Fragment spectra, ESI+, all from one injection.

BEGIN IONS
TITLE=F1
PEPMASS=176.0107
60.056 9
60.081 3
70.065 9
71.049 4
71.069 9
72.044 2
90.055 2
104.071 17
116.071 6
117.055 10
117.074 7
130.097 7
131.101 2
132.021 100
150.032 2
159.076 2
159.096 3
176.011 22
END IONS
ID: C7H7KNO2+; most likely C7H7NO2 as [M+K]+. No structure assigned. Another ion of the same compound would help confirm this. Confidence 0.87. Elutes at 17 s.
Peak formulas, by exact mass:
  132.021 C6H7KN+ loss of CO2
  176.011 C7H7KNO2+ precursor

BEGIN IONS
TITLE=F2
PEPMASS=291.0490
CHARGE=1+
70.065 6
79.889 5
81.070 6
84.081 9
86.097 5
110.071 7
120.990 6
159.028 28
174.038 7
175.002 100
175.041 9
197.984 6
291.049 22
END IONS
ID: Small ions: 110.071 C5H8N3+, 84.081 C5H10N+, 81.070 C6H9+, 70.065 C4H8N+. Candidate ion formulas, none certain: C8H12N4O6P+, score 0.25. Elutes at 27 s.

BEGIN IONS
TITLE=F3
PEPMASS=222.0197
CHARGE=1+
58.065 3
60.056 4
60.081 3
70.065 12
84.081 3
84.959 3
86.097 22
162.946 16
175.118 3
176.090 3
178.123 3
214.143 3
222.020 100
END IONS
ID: Likely choline sulfate, C[N+](C)(C)CCOS(=O)(=O)[O-] (C5H13NO4S, [M+K]+). Confidence 0.73. Elutes at 22 s.
Peak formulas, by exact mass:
  58.065 C3H8N+ dimethyliminium
  60.081 C3H10N+ protonated trimethylamine
  70.065 C4H8N+
  84.081 C5H10N+
  86.097 C5H12N+
  162.946 C2H4KO4S+ loss of C3H9N
  222.020 C5H13KNO4S+ precursor
Ranked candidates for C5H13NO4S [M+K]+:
  choline sulfate, C[N+](C)(C)CCOS(=O)(=O)[O-], p=0.73
  not listed, p=0.27

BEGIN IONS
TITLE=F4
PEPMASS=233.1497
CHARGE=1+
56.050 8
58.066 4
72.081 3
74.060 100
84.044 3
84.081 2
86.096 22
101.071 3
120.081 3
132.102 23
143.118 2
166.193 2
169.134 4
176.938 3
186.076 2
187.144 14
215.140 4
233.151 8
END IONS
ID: C10H21N2O4+; most likely C10H20N2O4 as [M+H]+. No structure assigned. Confidence 0.99. Elutes at 34 s.
Peak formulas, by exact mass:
  56.050 C3H6N+
  58.066 C3H8N+
  74.060 C3H8NO+
  86.096 C5H12N+
  132.102 C6H14NO2+
  187.144 C9H19N2O2+ loss of CH2O2
  233.151 C10H21N2O4+ precursor
Ranked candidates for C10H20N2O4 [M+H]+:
  Threonylleucine, CC(C)CC(NC(=O)C(N)C(C)O)C(=O)O, p=0.30
  Thr-Ile, CCC(C)C(NC(=O)C(N)C(C)O)C(=O)O, p=0.10
  not listed, p=0.60

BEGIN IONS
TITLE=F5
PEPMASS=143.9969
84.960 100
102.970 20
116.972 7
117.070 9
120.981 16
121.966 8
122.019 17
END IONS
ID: Reads as inorganic or metal-containing ion. Confidence 0.80. Elutes at 49 s.

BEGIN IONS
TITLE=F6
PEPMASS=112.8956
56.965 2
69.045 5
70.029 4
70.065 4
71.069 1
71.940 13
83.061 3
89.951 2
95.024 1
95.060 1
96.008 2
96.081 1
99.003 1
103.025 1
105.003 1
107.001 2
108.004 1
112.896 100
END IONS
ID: No annotation. Elutes at 19 s.

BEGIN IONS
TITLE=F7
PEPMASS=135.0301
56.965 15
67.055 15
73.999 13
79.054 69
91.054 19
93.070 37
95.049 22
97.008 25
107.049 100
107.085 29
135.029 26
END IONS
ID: Tentative composition C5H3N4O+. Another ion of the same compound would help confirm this. Elutes at 28 s.

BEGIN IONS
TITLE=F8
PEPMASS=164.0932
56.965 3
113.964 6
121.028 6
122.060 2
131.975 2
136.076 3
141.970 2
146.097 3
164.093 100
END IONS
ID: Tentative composition C7H10N5+. This scan alone may not settle the call. Elutes at 31 s.

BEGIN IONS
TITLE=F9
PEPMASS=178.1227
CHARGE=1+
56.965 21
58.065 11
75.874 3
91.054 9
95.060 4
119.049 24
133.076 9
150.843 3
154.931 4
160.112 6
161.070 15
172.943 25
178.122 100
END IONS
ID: Composition C11H16NO+; not identified further. Elutes at 35 s.

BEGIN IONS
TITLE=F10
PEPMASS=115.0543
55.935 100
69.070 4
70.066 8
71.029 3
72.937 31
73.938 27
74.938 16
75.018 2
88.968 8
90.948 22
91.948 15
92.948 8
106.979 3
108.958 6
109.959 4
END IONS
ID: Reads as inorganic or metal-containing ion. Confidence 0.80. Elutes at 51 s.

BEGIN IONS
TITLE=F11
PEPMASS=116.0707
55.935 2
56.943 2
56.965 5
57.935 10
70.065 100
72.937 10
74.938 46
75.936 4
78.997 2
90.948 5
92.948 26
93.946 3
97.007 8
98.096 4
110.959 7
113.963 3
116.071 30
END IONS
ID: Likely Proline, O=C(O)C1CCCN1 (C5H9NO2, [M+H]+). This scan alone may not settle the call. Confidence 0.76. Elutes at 40 s.
Peak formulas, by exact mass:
  70.065 C4H8N+ pyrrolinium (proline/pyrrolidine immonium)
  116.071 C5H10NO2+ precursor
Ranked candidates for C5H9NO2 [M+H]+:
  Proline, O=C(O)C1CCCN1, p=0.76
  not listed, p=0.24

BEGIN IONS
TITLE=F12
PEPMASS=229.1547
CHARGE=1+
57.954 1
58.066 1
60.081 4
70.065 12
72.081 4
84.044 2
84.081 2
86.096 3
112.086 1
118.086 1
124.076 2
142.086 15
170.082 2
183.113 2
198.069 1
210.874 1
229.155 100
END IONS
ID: Tentatively Tmap, CC(C(=O)N1CCCC1C(=O)[O-])[N+](C)(C)C (C11H21N2O3, [M]+). Confidence 0.67. Elutes at 25 s.
Peak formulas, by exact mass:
  58.066 C3H8N+
  60.081 C3H10N+
  70.065 C4H8N+
  72.081 C4H10N+
  84.044 C4H6NO+
  84.081 C5H10N+
  86.096 C5H12N+
  118.086 C5H12NO2+
  124.076 C7H10NO+
  142.086 C7H12NO2+ loss of C4H9NO
  170.082 C8H12NO3+ loss of C3H9N
  183.113 C9H15N2O2+ loss of C2H6O
  229.155 C11H21N2O3+ precursor
Ranked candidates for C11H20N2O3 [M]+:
  Tmap, CC(C(=O)N1CCCC1C(=O)[O-])[N+](C)(C)C, p=0.67
  not listed, p=0.33

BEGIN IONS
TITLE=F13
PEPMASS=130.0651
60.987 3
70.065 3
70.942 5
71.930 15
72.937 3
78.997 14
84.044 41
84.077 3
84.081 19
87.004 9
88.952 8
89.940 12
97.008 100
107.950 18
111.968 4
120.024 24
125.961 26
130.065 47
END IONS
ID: Tentative composition C9H8N+. This scan alone may not settle the call. Some main peaks are unassigned, so the spectrum may be mixed. Elutes at 50 s.

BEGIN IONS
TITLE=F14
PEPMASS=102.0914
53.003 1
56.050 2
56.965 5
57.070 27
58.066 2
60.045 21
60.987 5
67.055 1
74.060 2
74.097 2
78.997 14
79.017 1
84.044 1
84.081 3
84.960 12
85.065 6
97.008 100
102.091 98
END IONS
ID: Composition C5H12NO+; not identified further. Elutes at 44 s.

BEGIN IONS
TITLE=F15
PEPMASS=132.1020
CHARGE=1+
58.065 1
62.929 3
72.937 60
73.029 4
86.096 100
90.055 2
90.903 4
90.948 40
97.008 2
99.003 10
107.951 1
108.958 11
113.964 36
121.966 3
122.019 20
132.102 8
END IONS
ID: Tentatively Leucine, CC(C)CC(N)C(=O)O or a related isomer (C6H13NO2, [M+H]+). Some main peaks are unassigned, so the spectrum may be mixed. Elutes at 39 s.

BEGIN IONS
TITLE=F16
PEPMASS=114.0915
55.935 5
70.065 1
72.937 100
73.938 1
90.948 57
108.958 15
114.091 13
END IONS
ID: Tentative composition C6H12NO+. Some main peaks are unassigned, so the spectrum may be mixed. Elutes at 52 s.

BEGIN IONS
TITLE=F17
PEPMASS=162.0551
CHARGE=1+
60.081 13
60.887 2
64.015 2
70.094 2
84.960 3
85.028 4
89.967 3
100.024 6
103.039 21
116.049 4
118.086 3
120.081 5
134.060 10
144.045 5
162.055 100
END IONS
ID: Tentative composition C9H8NO2+. Elutes at 32 s.

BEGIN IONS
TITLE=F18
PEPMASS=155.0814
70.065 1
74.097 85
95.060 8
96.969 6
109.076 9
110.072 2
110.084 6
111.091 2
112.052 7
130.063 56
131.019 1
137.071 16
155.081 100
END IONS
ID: Tentative composition C7H11N2O2+. Some main peaks are unassigned, so the spectrum may be mixed. Elutes at 18 s.

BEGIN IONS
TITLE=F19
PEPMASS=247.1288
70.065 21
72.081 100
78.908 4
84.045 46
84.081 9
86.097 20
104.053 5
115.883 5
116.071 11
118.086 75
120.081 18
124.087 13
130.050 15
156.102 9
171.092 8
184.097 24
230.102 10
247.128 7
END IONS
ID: Tentatively gamma-glutamylvaline, CC(C)C(NC(=O)CCC(N)C(=O)O)C(=O)O (C10H18N2O5, [M+H]+). Confidence 0.68. Elutes at 30 s.
Peak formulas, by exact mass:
  70.065 C4H8N+
  72.081 C4H10N+
  84.045 C4H6NO+
  84.081 C5H10N+
  86.097 C5H12N+
  116.071 C5H10NO2+
  118.086 C5H12NO2+
  120.081 C8H10N+
  130.050 C5H8NO3+
  156.102 C8H14NO2+ loss of C2H5NO3
  184.097 C9H14NO3+ loss of CH5NO2
  230.102 C10H16NO5+ loss of NH3
  247.128 C10H19N2O5+ precursor
Ranked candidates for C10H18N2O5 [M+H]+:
  gamma-glutamylvaline, CC(C)C(NC(=O)CCC(N)C(=O)O)C(=O)O, p=0.68
  2-amino-5-[[(1S)-1-carboxybutyl]amino]-5-oxopentanoic acid, CCCC(NC(=O)CCC(N)C(=O)O)C(=O)O, p=0.04
  not listed, p=0.28

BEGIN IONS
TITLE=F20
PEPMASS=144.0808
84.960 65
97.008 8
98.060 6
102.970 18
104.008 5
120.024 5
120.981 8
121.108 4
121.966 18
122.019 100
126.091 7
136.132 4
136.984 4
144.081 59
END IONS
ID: Tentative composition C10H10N+. This scan alone may not settle the call. Some main peaks are unassigned, so the spectrum may be mixed. Elutes at 48 s.

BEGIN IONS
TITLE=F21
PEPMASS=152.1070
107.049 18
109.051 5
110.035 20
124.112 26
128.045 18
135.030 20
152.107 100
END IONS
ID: Tentative composition C9H14NO+. Elutes at 29 s.

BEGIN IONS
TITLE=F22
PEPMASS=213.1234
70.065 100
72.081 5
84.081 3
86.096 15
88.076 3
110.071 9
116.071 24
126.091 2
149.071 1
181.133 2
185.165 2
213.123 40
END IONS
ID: Tentatively Pro-Pro, O=C(O)C1CCCN1C(=O)C1CCCN1 or a related isomer (C10H16N2O3, [M+H]+). Confidence 0.60. Elutes at 26 s.
Peak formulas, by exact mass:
  70.065 C4H8N+
  72.081 C4H10N+
  86.096 C5H12N+
  116.071 C5H10NO2+ loss of C5H7NO
  213.123 C10H17N2O3+ precursor
Ranked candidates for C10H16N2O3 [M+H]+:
  Pro-Pro, O=C(O)C1CCCN1C(=O)C1CCCN1, p=0.60
  not listed, p=0.40

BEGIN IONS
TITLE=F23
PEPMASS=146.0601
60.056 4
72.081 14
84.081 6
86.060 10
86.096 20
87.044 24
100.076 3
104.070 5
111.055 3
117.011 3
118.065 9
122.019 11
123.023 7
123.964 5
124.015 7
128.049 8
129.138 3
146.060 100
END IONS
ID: Tentative composition C9H8NO+. Elutes at 32 s.

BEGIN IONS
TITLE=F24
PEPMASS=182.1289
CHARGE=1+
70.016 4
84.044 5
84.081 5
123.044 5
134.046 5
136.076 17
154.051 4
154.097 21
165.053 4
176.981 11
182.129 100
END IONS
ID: Tentative composition C9H16N3O+. Confidence 0.51. Elutes at 41 s.
Peak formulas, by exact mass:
  84.044 C4H6NO+ loss of C5H10N2
  84.081 C5H10N+ loss of C4H6N2O
  136.076 C8H10NO+ loss of CH6N2
  154.097 C7H12N3O+ loss of C2H4
  182.129 C9H16N3O+ precursor
Ranked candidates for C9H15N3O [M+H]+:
  2-(diethylamino)-4-methyl-1H-pyrimidin-6-one, CCN(CC)c1nc(C)cc(=O)[nH]1, p=0.32
  4-ethoxy-N-ethyl-6-methylpyrimidin-2-amine, CCNc1nc(C)cc(OCC)n1, p=0.04
  not listed, p=0.64

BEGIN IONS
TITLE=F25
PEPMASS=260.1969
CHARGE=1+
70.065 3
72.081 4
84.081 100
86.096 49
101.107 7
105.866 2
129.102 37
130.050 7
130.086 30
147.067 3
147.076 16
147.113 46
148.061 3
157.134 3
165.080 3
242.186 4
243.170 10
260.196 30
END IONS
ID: Tentatively H-Lys-Leu-OH, CC(C)CC(NC(=O)C(N)CCCCN)C(=O)O or a related isomer (C12H25N3O3, [M+H]+). Confidence 0.56. Elutes at 26 s.
Peak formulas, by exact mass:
  84.081 C5H10N+
  86.096 C5H12N+
  101.107 C5H13N2+
  129.102 C6H13N2O+
  130.050 C5H8NO3+
  130.086 C6H12NO2+
  147.076 C5H11N2O3+
  147.113 C6H15N2O2+
  242.186 C12H24N3O2+ loss of H2O
  243.170 C12H23N2O3+ loss of NH3
  260.196 C12H26N3O3+ precursor
Ranked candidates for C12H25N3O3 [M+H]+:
  H-Lys-Leu-OH, CC(C)CC(NC(=O)C(N)CCCCN)C(=O)O, p=0.56
  Lysyl-Isoleucine, CCC(C)C(NC(=O)C(N)CCCCN)C(=O)O, p=0.04
  not listed, p=0.40

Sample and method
Source given for the study: environmental samples
Mass spectrometer: Q Exactive
Method: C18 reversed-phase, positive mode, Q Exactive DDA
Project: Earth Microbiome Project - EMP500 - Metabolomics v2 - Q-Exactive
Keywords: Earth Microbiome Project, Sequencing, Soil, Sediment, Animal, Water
